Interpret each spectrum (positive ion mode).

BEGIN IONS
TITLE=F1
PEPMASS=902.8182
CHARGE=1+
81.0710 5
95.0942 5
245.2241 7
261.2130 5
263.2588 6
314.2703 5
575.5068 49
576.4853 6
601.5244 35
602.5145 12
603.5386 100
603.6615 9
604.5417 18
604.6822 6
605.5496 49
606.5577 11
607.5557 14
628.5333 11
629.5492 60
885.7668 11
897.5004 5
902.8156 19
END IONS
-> Ion formula C57H108NO6+; adduct and structure open. RT = 12.2 min

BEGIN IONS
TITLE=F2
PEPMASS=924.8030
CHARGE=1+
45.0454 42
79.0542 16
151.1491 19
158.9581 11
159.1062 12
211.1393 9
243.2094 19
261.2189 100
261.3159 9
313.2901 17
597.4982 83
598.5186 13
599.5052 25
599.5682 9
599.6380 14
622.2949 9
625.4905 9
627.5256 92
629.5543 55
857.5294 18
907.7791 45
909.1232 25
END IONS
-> Ion formula C59H106NO6+; adduct and structure open. RT = 12.3 min

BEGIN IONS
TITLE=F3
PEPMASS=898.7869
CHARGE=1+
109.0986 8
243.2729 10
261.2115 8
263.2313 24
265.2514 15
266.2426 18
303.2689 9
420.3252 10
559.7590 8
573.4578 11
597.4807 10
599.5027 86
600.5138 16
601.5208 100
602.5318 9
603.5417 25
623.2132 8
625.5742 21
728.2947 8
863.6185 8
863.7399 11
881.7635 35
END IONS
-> Ion formula C57H104NO6+; adduct and structure open. RT = 12.3 min

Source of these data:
Organism: Arabidopsis thaliana
Method: Q-TOF positive MS/MS
Genotype: transgenic line 133 (introduced gene)
Data set: Metabolomics Workbench ST000320 - GNPS - Single treatment gene impact on Arabidopsis metabolites
MassIVE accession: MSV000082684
